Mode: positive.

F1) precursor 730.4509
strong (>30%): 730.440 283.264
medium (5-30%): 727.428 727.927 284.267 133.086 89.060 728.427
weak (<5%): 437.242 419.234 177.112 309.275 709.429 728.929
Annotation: Low-mass fragments fit 133.086 C6H13O3+, 89.060 C4H9O2+. Retention time: 7.6 min.

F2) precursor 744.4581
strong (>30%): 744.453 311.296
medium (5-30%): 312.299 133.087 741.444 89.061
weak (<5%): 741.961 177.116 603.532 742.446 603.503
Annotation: Low-mass fragments fit 133.087 C6H13O3+, 89.061 C4H9O2+. Often a marker: 133.087 (polyethylene glycol unit), 89.061 (polyethylene glycol unit); isomers are possible. Retention time: 8.1 min.

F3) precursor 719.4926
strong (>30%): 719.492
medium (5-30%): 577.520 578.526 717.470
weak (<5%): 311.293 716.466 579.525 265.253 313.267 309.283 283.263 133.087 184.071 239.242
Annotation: [M+Na]+ of C36H72O12; a weak lead is CCCCCCCCCCCCCCCC(=O)OCCOCCOCCOCCOCCOCCOCCOCCOCCOCCO or something close to it. Class: Fatty Acyls. This ion alone may not settle the call. Retention time: 8.3 min.
Annotated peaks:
  265.253 C18H33O+
  283.263 C18H35O2+
  311.293 C20H39O2+
  719.492 precursor

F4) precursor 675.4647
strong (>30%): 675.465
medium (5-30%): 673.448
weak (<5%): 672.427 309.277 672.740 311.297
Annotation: The ion is C34H68NaO11+. This ion alone may not settle the call. Retention time: 8.4 min.

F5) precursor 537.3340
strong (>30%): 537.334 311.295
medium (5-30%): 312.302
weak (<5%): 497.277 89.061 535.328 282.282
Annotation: Candidate ion formulas, none certain: C30H50O6P+ (score 0.08, explains 53%). Retention time: 8.7 min.

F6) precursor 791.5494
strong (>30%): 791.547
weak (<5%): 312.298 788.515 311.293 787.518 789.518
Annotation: The ion is C40H80NaO13+. This ion alone may not settle the call. Retention time: 8.9 min.

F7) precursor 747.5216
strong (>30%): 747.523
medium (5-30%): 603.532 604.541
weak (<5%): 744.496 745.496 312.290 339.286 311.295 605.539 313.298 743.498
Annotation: Tentative composition C38H76NaO12+. This scan alone may not settle the call. Retention time: 8.9 min.
Annotated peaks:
  311.295 C20H39O2+
  339.286 C19H40NaO3+
  747.523 precursor
Chance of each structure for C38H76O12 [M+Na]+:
  CCCCCCCCCCCCCCCCCC(=O)OCCOCCOCCOCCOCCOCCOCCOCCOCCOCCO 26%
  not listed 74%

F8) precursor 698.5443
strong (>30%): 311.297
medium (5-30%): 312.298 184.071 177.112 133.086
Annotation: Tentative composition C36H76NO11+. This scan alone may not settle the call. Retention time: 9.0 min.

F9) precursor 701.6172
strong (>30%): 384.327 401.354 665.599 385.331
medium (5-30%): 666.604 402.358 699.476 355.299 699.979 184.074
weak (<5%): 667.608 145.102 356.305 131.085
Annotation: Tentative composition C44H81N2O4+. Class: Fatty Acyls. Retention time: 9.1 min.
Annotated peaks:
  355.299 C25H39O+
  384.327 C26H42NO+
  401.354 C26H45N2O+
  665.599 C44H77N2O2+ loss of 2 H2O
Chance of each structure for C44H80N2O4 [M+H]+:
  CCCCCCC(O)CCCCCCCCCCC(=O)NCc1cccc(CNC(=O)CCCCCCCCCCC(O)CCCCCC)c1 28%
  CCCCCCC(O)CCCCCCCCCCC(=O)NCc1ccc(CNC(=O)CCCCCCCCCCC(O)CCCCCC)cc1 17%
  CCCCCCCC(O)CCCCCCCCCC(=O)NCc1cccc(CNC(=O)CCCCCCCCCC(O)CCCCCCC)c1 3%
  not listed 52%

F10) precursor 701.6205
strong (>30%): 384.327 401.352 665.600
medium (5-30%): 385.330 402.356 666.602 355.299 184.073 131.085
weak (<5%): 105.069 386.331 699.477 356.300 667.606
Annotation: Tentative composition C44H81N2O4+. Class: Fatty Acyls. Retention time: 9.1 min.
Annotated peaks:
  105.069 C8H9+
  131.085 C10H11+
  184.073 C9H12O4+•
  355.299 C25H39O+
  384.327 C26H42NO+
  401.352 C26H45N2O+
  665.600 C44H77N2O2+ loss of 2 H2O
Chance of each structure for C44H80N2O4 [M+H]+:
  CCCCCCC(O)CCCCCCCCCCC(=O)NCc1cccc(CNC(=O)CCCCCCCCCCC(O)CCCCCC)c1 28%
  CCCCCCC(O)CCCCCCCCCCC(=O)NCc1ccc(CNC(=O)CCCCCCCCCCC(O)CCCCCC)cc1 17%
  CCCCCCCC(O)CCCCCCCCCC(=O)NCc1cccc(CNC(=O)CCCCCCCCCC(O)CCCCCCC)c1 3%
  not listed 52%

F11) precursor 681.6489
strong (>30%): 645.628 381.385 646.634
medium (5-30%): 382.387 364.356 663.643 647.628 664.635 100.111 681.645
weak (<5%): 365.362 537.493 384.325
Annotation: [M+H]+ of C42H84N2O4; a weak lead is CCCCCCC(O)CCCCCCCCCCC(=O)NCCCCCCNC(=O)CCCCCCCCCCC(O)CCCCCC or something close to it. Class: Fatty Acyls. Retention time: 9.1 min.
Annotated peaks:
  100.111 C6H14N+
  364.356 C24H46NO+
  381.385 C24H49N2O+
  645.628 C42H81N2O2+ loss of 2 H2O
  663.643 C42H83N2O3+ loss of H2O
  681.645 precursor
Chance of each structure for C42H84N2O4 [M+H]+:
  CCCCCCC(O)CCCCCCCCCCC(=O)NCCCCCCNC(=O)CCCCCCCCCCC(O)CCCCCC 51%
  CCCCCCCCC(O)CCCCCCCCC(=O)NCCCCCCNC(=O)CCCCCCCCC(O)CCCCCCCC 4%
  not listed 45%

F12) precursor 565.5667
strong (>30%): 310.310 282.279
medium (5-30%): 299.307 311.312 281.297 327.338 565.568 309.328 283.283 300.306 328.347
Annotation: Likely N-[2-(hexadecanoylamino)ethyl]octadecanamide, CCCCCCCCCCCCCCCCCC(=O)NCCNC(=O)CCCCCCCCCCCCCCC or a close isomer (C36H72N2O2, [M+H]+). Class: Fatty Acyls. Retention time: 9.2 min.
Annotated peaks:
  282.279 C18H36NO+
  299.307 C18H39N2O+
  309.328 C20H41N2+
  310.310 C20H40NO+
  327.338 C20H43N2O+
  565.568 precursor
Chance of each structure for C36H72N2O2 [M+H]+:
  N-[2-(hexadecanoylamino)ethyl]octadecanamide, CCCCCCCCCCCCCCCCCC(=O)NCCNC(=O)CCCCCCCCCCCCCCC 73%
  not listed 27%

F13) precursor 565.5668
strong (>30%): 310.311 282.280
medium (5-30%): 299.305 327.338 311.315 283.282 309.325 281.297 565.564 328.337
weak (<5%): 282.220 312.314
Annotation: Likely N-[2-(hexadecanoylamino)ethyl]octadecanamide, CCCCCCCCCCCCCCCCCC(=O)NCCNC(=O)CCCCCCCCCCCCCCC or a close isomer (C36H72N2O2, [M+H]+). Class: Fatty Acyls. Retention time: 9.4 min.
Annotated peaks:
  282.280 C18H36NO+
  299.305 C18H39N2O+
  309.325 C20H41N2+
  310.311 C20H40NO+
  327.338 C20H43N2O+
  565.564 precursor
Chance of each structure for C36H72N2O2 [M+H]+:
  N-[2-(hexadecanoylamino)ethyl]octadecanamide, CCCCCCCCCCCCCCCCCC(=O)NCCNC(=O)CCCCCCCCCCCCCCC 73%
  not listed 27%

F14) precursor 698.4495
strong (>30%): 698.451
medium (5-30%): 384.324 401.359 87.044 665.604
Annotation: Likely siloxane background ion. This scan alone may not settle the call. Retention time: 9.5 min.

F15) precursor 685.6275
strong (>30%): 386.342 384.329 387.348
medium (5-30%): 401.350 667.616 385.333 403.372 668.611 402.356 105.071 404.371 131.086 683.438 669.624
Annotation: Tentative composition C44H81N2O3+. Retention time: 10.5 min.
Annotated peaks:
  105.071 C8H9+
  131.086 C10H11+
  386.342 C26H44NO+
  401.350 C26H45N2O+
  667.616 C44H79N2O2+ loss of H2O
Chance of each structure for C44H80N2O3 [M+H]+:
  CCCCCCCCCCCCCCCCCC(=O)NCc1cccc(CNC(=O)CCCCCCCCCCC(O)CCCCCC)c1 26%
  not listed 74%

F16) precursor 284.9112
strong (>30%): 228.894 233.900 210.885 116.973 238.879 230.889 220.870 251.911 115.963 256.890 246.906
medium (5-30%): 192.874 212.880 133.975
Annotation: Likely inorganic or metal-containing ion. Retention time: 10.7 min.

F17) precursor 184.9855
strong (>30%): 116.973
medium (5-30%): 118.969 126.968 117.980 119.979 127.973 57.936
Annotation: Likely inorganic or metal-containing ion. Retention time: 11.0 min.

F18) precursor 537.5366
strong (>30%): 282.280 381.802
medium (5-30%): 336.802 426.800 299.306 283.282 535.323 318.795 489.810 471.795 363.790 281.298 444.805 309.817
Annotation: [M+H]+ of C34H68N2O2; a weak lead is N-[2-(hexadecanoylamino)ethyl]hexadecanamide, CCCCCCCCCCCCCCCC(=O)NCCNC(=O)CCCCCCCCCCCCCCC or something close to it. Some main peaks are unassigned, so the spectrum may be mixed. Retention time: 11.2 min.

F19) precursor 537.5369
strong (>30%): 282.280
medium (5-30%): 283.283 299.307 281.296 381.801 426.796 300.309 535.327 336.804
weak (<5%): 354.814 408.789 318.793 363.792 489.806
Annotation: [M+H]+ of C34H68N2O2; a weak lead is N-[2-(hexadecanoylamino)ethyl]hexadecanamide, CCCCCCCCCCCCCCCC(=O)NCCNC(=O)CCCCCCCCCCCCCCC or something close to it. Class: Fatty Acyls. This scan alone may not settle the call. Retention time: 11.3 min.
Annotated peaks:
  281.296 C18H37N2+
  282.280 C18H36NO+
  299.307 C18H39N2O+
Chance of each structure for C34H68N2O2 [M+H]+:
  N-[2-(hexadecanoylamino)ethyl]hexadecanamide, CCCCCCCCCCCCCCCC(=O)NCCNC(=O)CCCCCCCCCCCCCCC 60%
  not listed 40%

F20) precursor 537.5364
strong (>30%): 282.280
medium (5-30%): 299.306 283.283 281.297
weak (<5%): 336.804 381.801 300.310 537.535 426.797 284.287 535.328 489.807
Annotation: [M+H]+ of C34H68N2O2; a weak lead is N-[2-(hexadecanoylamino)ethyl]hexadecanamide, CCCCCCCCCCCCCCCC(=O)NCCNC(=O)CCCCCCCCCCCCCCC or something close to it. Class: Fatty Acyls. This scan alone may not settle the call. Retention time: 11.3 min.
Annotated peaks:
  281.297 C18H37N2+
  282.280 C18H36NO+
  299.306 C18H39N2O+
  537.535 precursor
Chance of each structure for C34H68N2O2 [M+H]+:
  N-[2-(hexadecanoylamino)ethyl]hexadecanamide, CCCCCCCCCCCCCCCC(=O)NCCNC(=O)CCCCCCCCCCCCCCC 60%
  not listed 40%

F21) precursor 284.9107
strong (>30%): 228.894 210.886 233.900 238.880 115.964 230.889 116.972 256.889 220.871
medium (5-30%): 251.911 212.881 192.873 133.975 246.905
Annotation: Likely inorganic or metal-containing ion. Retention time: 11.3 min.

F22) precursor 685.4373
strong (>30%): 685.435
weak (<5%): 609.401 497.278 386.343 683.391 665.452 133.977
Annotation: Likely Tris(2,4-di-tert-butylphenyl)phosphate, CC(C)(C)c1ccc(OP(=O)(Oc2ccc(C(C)(C)C)cc2C(C)(C)C)Oc2ccc(C(C)(C)C)cc2C(C)(C)C)c(C(C)(C)C)c1 (C42H63O4P, [M+Na]+). Class: Organic phosphoric acids and derivatives. This ion alone may not settle the call. Retention time: 11.3 min.
Annotated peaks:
  497.278 C28H43NaO4P+
  609.401 C36H59NaO4P+ loss of C6H4
  685.435 precursor

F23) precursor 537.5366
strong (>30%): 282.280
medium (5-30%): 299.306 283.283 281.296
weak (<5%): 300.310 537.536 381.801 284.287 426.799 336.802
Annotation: [M+H]+ of C34H68N2O2; a weak lead is N-[2-(hexadecanoylamino)ethyl]hexadecanamide, CCCCCCCCCCCCCCCC(=O)NCCNC(=O)CCCCCCCCCCCCCCC or something close to it. Class: Fatty Acyls. Retention time: 11.3 min.
Annotated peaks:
  281.296 C18H37N2+
  282.280 C18H36NO+
  299.306 C18H39N2O+
  537.536 precursor
Chance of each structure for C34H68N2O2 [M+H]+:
  N-[2-(hexadecanoylamino)ethyl]hexadecanamide, CCCCCCCCCCCCCCCC(=O)NCCNC(=O)CCCCCCCCCCCCCCC 68%
  not listed 32%

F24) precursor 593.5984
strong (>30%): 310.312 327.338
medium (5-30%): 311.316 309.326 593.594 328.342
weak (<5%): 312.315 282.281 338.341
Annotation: Tentative composition C38H77N2O2+. This spectrum alone may not be enough to confirm it. Retention time: 11.5 min.

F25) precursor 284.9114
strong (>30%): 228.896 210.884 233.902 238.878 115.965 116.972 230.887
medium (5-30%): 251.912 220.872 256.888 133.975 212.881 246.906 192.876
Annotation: Likely inorganic or metal-containing ion. Retention time: 11.8 min.

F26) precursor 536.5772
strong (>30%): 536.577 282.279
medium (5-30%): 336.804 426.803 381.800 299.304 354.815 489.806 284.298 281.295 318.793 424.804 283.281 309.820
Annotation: Likely inorganic or metal-containing ion. Retention time: 11.9 min.

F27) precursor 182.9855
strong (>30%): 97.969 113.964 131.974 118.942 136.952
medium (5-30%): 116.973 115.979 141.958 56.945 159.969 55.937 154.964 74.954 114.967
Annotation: Likely inorganic or metal-containing ion. Retention time: 12.4 min.

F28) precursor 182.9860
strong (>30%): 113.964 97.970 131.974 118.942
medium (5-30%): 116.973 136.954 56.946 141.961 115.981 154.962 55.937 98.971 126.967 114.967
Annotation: Likely inorganic or metal-containing ion. Retention time: 12.5 min.

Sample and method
Species: Leptospira
Mass spectrometer: maXis
Study design: Three Leptospira strains were grown in two media, a minimal medium and a medium with vitamin B12, to compare their metabolite profiles. Blanks and standard mixes were run alongside the cultures.
Strain: Paris
Medium: minimal medium
Method: C18 LC-MS/MS positive mode, maXis
Data set: Leptospira-media-test
